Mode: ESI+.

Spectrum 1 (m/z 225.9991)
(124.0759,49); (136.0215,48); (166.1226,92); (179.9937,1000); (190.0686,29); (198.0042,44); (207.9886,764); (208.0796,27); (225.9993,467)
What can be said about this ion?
Not annotated. RT = 424 s

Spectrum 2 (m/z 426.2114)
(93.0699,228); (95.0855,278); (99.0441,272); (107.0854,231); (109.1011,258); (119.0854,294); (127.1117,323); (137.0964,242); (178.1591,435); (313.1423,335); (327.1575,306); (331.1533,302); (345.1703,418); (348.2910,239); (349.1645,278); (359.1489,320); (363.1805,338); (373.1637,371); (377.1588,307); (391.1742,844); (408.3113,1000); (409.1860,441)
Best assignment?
By mass alone: 127.1117 C8H15O+, 119.0854 C9H11+, 109.1011 C8H13+, 99.0441 C5H7O2+, 95.0855 C7H11+. RT = 435 s

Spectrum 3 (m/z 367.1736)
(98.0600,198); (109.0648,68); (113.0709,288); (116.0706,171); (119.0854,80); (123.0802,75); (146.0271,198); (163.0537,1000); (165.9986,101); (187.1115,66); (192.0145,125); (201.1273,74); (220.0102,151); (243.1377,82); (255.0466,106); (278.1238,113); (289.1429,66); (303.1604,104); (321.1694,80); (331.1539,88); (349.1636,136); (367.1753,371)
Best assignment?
By mass alone: 119.0854 C9H11+, 116.0706 C5H10NO2+, 113.0709 C5H9N2O+, 109.0648 C7H9O+, 98.0600 C5H8NO+. RT = 437 s

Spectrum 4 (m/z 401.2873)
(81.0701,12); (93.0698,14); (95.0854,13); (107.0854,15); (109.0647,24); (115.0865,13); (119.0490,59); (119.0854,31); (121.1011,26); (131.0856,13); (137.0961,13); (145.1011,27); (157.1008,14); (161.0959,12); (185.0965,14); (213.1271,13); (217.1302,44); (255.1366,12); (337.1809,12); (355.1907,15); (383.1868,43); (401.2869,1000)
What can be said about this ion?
By mass alone: 145.1011 C11H13+, 121.1011 C9H13+, 119.0854 C9H11+, 109.0647 C7H9O+, 107.0854 C8H11+. RT = 440 s

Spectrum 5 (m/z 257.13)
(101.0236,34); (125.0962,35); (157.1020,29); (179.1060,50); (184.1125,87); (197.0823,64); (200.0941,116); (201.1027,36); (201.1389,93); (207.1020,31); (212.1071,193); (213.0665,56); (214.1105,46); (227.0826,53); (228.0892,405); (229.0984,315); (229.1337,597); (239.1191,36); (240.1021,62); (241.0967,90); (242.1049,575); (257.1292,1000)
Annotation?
By mass alone: 125.0962 C8H13O+. RT = 443 s

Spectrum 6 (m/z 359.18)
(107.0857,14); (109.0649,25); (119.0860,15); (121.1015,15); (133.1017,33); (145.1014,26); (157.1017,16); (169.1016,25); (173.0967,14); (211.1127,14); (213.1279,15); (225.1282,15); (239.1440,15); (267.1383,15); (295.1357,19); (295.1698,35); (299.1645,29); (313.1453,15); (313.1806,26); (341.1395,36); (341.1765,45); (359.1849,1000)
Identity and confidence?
By mass alone: 169.1016 C13H13+, 157.1017 C12H13+, 145.1014 C11H13+, 133.1017 C10H13+, 109.0649 C7H9O+. RT = 446 s

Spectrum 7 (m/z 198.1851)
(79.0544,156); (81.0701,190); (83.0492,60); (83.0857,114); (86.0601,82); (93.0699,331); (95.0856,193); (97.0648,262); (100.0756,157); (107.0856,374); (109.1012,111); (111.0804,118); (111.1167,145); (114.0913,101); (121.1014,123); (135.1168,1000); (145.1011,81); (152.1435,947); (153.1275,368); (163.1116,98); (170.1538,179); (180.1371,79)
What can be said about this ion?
By mass alone: 153.1275 C10H17O+, 152.1435 C10H18N+, 97.0648 C6H9O+, 95.0856 C7H11+, 81.0701 C6H9+. RT = 449 s

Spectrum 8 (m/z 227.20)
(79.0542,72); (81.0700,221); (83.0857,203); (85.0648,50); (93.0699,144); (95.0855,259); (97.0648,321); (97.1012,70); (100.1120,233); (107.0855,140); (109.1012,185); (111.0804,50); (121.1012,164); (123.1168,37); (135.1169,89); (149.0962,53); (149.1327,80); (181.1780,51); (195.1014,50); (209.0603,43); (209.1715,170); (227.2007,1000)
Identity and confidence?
By mass alone: 109.1012 C8H13+, 97.0648 C6H9O+, 95.0855 C7H11+, 83.0857 C6H11+, 81.0700 C6H9+. RT = 450 s

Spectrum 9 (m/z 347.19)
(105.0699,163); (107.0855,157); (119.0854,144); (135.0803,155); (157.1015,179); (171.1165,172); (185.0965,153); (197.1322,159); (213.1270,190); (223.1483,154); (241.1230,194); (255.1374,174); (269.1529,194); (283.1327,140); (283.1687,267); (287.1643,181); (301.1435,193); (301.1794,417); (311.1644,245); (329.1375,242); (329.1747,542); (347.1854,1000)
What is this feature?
By mass alone: 171.1165 C13H15+, 157.1015 C12H13+, 119.0854 C9H11+, 107.0855 C8H11+, 105.0699 C8H9+. RT = 450 s

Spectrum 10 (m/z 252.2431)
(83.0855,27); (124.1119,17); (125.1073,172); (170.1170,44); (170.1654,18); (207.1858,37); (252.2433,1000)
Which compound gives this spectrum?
By mass alone: 170.1654 C9H20N3+, 125.1073 C7H13N2+, 124.1119 C8H14N+, 83.0855 C6H11+. RT = 454 s

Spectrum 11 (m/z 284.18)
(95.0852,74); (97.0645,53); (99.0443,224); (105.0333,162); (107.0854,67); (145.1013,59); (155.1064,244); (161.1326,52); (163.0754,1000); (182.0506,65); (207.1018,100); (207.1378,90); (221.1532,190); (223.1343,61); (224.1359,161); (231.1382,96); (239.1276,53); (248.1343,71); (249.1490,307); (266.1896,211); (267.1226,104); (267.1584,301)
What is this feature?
By mass alone: 161.1326 C12H17+, 107.0854 C8H11+, 95.0852 C7H11+. RT = 454 s

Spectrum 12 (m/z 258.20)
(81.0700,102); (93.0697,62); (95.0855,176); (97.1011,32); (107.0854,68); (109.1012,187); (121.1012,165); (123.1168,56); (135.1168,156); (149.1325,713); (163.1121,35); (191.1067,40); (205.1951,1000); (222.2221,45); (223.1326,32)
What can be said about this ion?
By mass alone: 123.1168 C9H15+, 109.1012 C8H13+, 95.0855 C7H11+, 81.0700 C6H9+. RT = 455 s

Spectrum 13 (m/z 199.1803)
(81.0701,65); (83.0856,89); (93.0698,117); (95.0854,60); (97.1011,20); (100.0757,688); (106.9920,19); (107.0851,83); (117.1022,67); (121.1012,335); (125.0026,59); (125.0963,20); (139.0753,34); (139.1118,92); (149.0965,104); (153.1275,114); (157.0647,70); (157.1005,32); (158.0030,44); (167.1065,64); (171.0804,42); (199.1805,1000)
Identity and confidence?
By mass alone: 153.1275 C10H17O+, 139.1118 C9H15O+, 117.1022 C5H13N2O+, 100.0757 C5H10NO+, 83.0856 C6H11+. RT = 455 s

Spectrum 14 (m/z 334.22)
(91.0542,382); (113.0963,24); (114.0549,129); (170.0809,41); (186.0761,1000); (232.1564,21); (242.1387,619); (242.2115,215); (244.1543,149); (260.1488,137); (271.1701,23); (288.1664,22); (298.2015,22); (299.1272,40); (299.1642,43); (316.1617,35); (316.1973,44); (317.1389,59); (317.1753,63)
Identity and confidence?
By mass alone: 114.0549 C5H8NO2+, 91.0542 C7H7+. RT = 455 s

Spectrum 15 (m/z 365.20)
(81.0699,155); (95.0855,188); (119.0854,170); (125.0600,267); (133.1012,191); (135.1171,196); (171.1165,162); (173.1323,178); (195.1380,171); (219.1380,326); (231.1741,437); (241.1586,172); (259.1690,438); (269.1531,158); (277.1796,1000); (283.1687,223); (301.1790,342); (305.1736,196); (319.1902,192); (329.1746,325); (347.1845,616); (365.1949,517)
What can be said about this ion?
By mass alone: 173.1323 C13H17+, 135.1171 C10H15+, 133.1012 C10H13+, 125.0600 C7H9O2+, 95.0855 C7H11+. RT = 461 s

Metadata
Source given for the study: environmental samples
Mass spectrometer: Q Exactive
Preparation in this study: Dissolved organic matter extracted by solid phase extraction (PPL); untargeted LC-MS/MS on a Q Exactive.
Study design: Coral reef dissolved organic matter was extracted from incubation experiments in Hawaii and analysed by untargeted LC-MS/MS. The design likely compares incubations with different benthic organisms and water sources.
Extract: solid phase extraction PPL
Setting: coral reef incubation experiment
Material: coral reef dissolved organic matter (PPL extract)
Title: Coral reef DOM - REACTOME Hawaii 2017
